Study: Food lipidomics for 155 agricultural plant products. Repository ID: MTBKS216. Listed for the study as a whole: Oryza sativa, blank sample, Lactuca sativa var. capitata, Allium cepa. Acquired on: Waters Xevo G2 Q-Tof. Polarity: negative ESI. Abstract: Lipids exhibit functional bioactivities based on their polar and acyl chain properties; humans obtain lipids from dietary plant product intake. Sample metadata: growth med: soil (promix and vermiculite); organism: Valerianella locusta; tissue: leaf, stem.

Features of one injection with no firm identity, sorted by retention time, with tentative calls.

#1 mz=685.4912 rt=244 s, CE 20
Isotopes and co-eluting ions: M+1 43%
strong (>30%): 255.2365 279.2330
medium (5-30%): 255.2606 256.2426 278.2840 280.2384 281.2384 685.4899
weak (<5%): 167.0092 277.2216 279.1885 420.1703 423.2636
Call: [M-H]- of C38H71O8P; a weak lead is CCCCCCCC=CCCCCCCCC(=O)OCC(COP(=O)(O)OC)OC(=O)CCCCCCCC=CCCCCCCC or something close to it. Confidence 0.53.
Candidates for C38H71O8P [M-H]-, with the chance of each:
- CCCCCC=CCC=CCCCCCCCC(=O)OCC(COP(=O)(O)OC)OC(=O)CCCCCCCCCCCCCCC (in silico) 13%
- CCCCCCC=CCCCCCCCC(=O)OCC(COP(=O)(O)OC)OC(=O)CCCCCCCC=CCCCCCCCC 11%
- CCCCCCCC=CCCCCCCCC(=O)OCC(COP(=O)(O)OC)OC(=O)CCCCCCCC=CCCCCCCC 4%
- none of these 72%
Peak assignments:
- m/z 685.4899 C38H70O8P- (precursor)
- m/z 279.2330 C18H31O2-

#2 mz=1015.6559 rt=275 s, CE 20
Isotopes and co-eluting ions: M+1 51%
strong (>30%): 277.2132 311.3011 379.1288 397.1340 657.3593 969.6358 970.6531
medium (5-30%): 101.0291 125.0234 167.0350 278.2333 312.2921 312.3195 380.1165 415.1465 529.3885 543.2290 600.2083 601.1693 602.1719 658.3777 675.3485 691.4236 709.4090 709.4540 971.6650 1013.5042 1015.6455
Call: C54H96O15P-; most likely C53H95O13P as [M+HCOO]-. No structure assigned. Confidence 0.76.
Peak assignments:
- m/z 1015.6455 C54H96O15P- (precursor)
- m/z 969.6358 C53H94O13P- (loss of CH2O2)
- m/z 675.3485 C33H56O12P-
- m/z 657.3593 C30H58O13P-
- m/z 167.0350 C8H7O4-
- m/z 125.0234 C6H5O3-

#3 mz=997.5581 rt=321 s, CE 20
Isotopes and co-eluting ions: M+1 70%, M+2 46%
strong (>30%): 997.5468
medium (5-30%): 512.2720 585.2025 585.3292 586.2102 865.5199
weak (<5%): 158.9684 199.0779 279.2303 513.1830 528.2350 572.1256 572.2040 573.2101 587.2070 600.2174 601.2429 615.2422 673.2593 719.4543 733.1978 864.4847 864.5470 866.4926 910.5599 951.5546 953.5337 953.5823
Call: Losses from the precursor: CH2O2 to 951.5546, C5H8O4 to 865.5199. No formula scored well. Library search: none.

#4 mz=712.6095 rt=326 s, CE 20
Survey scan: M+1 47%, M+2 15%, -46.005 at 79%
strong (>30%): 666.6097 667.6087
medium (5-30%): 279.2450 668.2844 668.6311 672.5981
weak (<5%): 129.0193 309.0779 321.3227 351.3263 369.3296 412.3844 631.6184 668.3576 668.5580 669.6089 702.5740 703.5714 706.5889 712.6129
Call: Best ion formula, uncertain: C42H82NO7-. Confidence 0.82.
Peak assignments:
- m/z 712.6129 C42H82NO7- (precursor)
- m/z 666.6097 C41H80NO5- (loss of CH2O2)
- m/z 412.3844 C25H50NO3-

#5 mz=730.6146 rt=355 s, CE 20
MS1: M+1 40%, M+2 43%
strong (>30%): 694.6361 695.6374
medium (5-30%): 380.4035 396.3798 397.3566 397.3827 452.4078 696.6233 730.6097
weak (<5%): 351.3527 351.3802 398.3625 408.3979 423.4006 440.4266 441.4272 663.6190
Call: Best ion formula, uncertain: C43H85ClNO5-. This ion alone may not settle the call. Confidence 0.78.
Peak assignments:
- m/z 730.6097 C43H85ClNO5- (precursor)
- m/z 694.6361 C43H84NO5- (loss of HCl)
- m/z 398.3625 C24H48NO3-
- m/z 397.3827 C29H49-

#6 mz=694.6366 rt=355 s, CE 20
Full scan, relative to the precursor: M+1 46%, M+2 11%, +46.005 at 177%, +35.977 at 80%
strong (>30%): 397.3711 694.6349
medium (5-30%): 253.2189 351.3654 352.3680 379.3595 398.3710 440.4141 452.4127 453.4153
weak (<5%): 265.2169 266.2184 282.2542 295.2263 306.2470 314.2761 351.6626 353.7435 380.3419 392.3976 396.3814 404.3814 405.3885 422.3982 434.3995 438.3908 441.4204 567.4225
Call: Tentatively the lipid Cer 43:1;O4 (C43H85NO5, [M-H]-). Confidence 0.52.
Peak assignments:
- m/z 694.6349 C43H84NO5- (precursor)
- m/z 452.4127 C28H54NO3-
- m/z 440.4141 C27H54NO3-
- m/z 438.3908 C27H52NO3-
- m/z 434.3995 C28H52NO2-
- m/z 422.3982 C27H52NO2-
- m/z 397.3711 C25H49O3-
- m/z 396.3814 C25H50NO2-
- m/z 379.3595 C25H47O2-
- m/z 351.3654 C24H47O-
- m/z 306.2470 C19H32NO2-
- m/z 295.2263 C18H31O3-
- m/z 265.2169 C17H29O2-
- m/z 253.2189 C16H29O2-

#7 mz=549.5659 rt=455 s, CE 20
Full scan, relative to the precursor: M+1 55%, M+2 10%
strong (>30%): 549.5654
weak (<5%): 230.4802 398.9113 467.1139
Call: Best ion formula, uncertain: C37H73O2-. This scan alone may not settle the call.
